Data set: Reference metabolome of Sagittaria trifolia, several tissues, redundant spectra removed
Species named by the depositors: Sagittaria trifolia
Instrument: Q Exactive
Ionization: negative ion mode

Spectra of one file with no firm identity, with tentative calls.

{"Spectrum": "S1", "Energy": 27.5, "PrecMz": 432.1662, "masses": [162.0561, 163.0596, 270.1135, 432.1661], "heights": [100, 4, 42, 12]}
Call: Ion C22H26NO8-, likely [M-H]- of C22H27NO8; structure open. Class: Isoquinolines and derivatives.
Ranked candidates for C22H27NO8 [M-H]-: OCC1OC(Oc2ccc(CC3NCCc4cc(O)c(O)cc43)cc2)C(O)C(O)C1O: 13% | OCC1OC(Oc2c(O)ccc3c2C(Cc2ccc(O)cc2)NCC3)C(O)C(O)C1O: 12% | none of these: 75%
Fragment ions: 162.0561 = C9H8NO2- | 270.1135 = C16H16NO3- | 432.1661 = C22H26NO8- precursor

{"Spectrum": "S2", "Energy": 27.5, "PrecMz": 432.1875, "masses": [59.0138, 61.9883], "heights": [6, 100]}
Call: Ion formula probably C19H30NO10-.
Fragment ions: 59.0138 = C2H3O2-

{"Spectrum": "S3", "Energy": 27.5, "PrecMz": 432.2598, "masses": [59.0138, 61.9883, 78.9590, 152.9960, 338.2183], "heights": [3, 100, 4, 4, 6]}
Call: Tentative formulas, best first: C21H38NO8- (score 0.62, explains 67%).

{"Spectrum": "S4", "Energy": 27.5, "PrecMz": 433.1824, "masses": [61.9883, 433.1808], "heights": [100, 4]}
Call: Tentative formulas, best first: C18H29N2O10- (score 0.35, explains 84%).

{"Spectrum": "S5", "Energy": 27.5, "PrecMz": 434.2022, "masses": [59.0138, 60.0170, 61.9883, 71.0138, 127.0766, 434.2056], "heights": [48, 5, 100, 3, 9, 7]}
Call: Tentative formulas, best first: C19H32NO10- (score 0.32, explains 82%). By mass alone: 127.0766 C7H11O2-, 59.0138 C2H3O2-.

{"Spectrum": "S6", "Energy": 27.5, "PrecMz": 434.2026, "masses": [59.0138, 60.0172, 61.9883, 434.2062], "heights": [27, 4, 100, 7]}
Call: Tentative formulas, best first: C19H32NO10- (score 0.56, explains 84%). By mass alone: 59.0138 C2H3O2-.

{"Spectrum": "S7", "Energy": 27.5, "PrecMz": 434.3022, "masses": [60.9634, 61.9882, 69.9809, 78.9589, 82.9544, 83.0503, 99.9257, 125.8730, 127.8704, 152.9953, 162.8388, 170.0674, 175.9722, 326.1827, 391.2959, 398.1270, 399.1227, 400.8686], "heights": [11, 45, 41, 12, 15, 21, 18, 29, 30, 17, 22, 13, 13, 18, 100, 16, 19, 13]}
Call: Neutral losses: HNCO to 391.2959. By mass alone: 83.0503 C5H7O-.

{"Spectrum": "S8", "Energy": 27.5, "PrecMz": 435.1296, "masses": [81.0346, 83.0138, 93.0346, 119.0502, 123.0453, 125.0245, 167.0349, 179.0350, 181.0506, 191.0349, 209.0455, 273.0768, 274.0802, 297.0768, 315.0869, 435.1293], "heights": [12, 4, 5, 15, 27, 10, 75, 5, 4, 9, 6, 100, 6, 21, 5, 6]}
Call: [M-H]- of C21H24O10; a weak lead is Phloridzin, O=C(CCc1ccc(O)cc1)c1c(O)cc(O)cc1OC1OC(CO)C(O)C(O)C1O or something close to it. Class: Flavonoids.
Ranked candidates for C21H24O10 [M-H]-: Phloridzin, O=C(CCc1ccc(O)cc1)c1c(O)cc(O)cc1OC1OC(CO)C(O)C(O)C1O: 57% | Trilobatin, O=C(CCc1ccc(O)cc1)c1c(O)cc(OC2OC(CO)C(O)C(O)C2O)cc1O: 7% | none of these: 36%
Fragment ions: 81.0346 = C5H5O- | 83.0138 = C4H3O2- | 93.0346 = C6H5O- | 119.0502 = C8H7O- | 123.0453 = C7H7O2- | 125.0245 = C6H5O3- | 167.0349 = C8H7O4- | 179.0350 = C9H7O4- | 191.0349 = C10H7O4- | 209.0455 = C10H9O5- | 273.0768 = C15H13O5- | 297.0768 = C17H13O5- | 315.0869 = C17H15O6- | 435.1293 = C21H23O10- precursor

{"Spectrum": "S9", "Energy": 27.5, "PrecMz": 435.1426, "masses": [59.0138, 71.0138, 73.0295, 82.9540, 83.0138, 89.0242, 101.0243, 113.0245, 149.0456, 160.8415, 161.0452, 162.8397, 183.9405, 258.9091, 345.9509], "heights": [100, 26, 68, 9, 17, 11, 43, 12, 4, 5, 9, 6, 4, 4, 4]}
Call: Tentative formulas, best first: C19H28ClO9- (score 0.11, explains 77%). By mass alone: 113.0245 C5H5O3-, 101.0243 C4H5O3-, 89.0242 C3H5O3-, 83.0138 C4H3O2-, 73.0295 C3H5O2-, 71.0138 C3H3O2-, 59.0138 C2H3O2-.

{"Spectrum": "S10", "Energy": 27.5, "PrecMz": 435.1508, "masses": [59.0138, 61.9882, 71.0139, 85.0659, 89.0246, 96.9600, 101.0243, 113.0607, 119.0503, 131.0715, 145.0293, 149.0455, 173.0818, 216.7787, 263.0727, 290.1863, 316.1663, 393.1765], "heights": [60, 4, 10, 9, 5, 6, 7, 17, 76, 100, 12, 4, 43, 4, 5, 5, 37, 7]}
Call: Ion formula probably C18H27O12-.
Fragment ions: 59.0138 = C2H3O2- | 71.0139 = C3H3O2- | 85.0659 = C5H9O- | 89.0246 = C3H5O3- | 101.0243 = C4H5O3- | 113.0607 = C6H9O2- | 119.0503 = C8H7O- | 131.0715 = C6H11O3- | 145.0293 = C9H5O2- | 149.0455 = C5H9O5- | 173.0818 = C8H13O4-

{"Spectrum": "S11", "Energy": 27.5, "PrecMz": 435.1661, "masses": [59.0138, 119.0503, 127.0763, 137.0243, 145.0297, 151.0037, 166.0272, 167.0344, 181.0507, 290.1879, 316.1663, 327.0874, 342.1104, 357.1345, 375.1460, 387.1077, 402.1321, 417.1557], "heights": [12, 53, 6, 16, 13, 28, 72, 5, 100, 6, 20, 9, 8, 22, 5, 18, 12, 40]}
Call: Ion C22H27O9-, likely [M-H]- of C22H28O9; structure open.
Ranked candidates for C22H28O9 [M-H]-: COc1cc(C2OC(c3cc(OC)c(O)c(OC)c3)C(CO)C2CO)cc(OC)c1O: 10% | COc1cc(C(O)C2COC(c3cc(OC)c(O)c(OC)c3)C2CO)cc(OC)c1O (in silico): 6% | COc1cc(C2OC(c3cc(CO)c(O)c(CO)c3)C(CO)C2CO)cc(OC)c1O: 3% | none of these: 81%
Fragment ions: 59.0138 = C2H3O2- | 119.0503 = C8H7O- | 127.0763 = C7H11O2- | 137.0243 = C7H5O3- | 145.0297 = C9H5O2- | 166.0272 = C8H6O4-• | 167.0344 = C8H7O4- | 181.0507 = C9H9O4- | 357.1345 = C20H21O6- (loss of C2H6O3) | 375.1460 = C20H23O7- (loss of C2H4O2) | 402.1321 = C21H22O8-• | 417.1557 = C22H25O8- (loss of H2O)

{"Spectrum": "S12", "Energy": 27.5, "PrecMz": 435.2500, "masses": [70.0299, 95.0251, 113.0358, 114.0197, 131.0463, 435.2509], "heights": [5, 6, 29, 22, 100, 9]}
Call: Ion C23H35N2O6-, likely [M-H]- of C23H36N2O6; structure open.
Fragment ions: 70.0299 = C3H4NO- | 95.0251 = C4H3N2O- | 113.0358 = C4H5N2O2- | 114.0197 = C4H4NO3- | 131.0463 = C4H7N2O3- | 435.2509 = C23H35N2O6- precursor

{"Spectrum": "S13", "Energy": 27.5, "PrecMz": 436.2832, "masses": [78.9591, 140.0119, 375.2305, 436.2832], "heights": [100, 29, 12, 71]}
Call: A weak lead: LPE O-16:1, C21H44NO6P, [M-H]-.
Fragment ions: 78.9591 = O3P- | 140.0119 = C2H7NO4P- | 375.2305 = C19H36O5P- (loss of C2H7NO) | 436.2832 = C21H43NO6P- precursor

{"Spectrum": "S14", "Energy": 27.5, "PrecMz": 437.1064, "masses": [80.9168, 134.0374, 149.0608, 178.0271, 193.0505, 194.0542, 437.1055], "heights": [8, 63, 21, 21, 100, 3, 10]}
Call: No annotation.

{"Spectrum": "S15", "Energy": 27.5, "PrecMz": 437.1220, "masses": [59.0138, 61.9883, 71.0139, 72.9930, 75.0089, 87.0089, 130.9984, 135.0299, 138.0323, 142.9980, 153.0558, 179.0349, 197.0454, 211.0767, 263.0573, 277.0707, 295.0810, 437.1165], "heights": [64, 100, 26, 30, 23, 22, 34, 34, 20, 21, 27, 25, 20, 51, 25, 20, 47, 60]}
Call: By mass alone: 153.0558 C8H9O3-, 87.0089 C3H3O3-, 75.0089 C2H3O3-, 72.9930 C2HO3-, 71.0139 C3H3O2-, 59.0138 C2H3O2-.
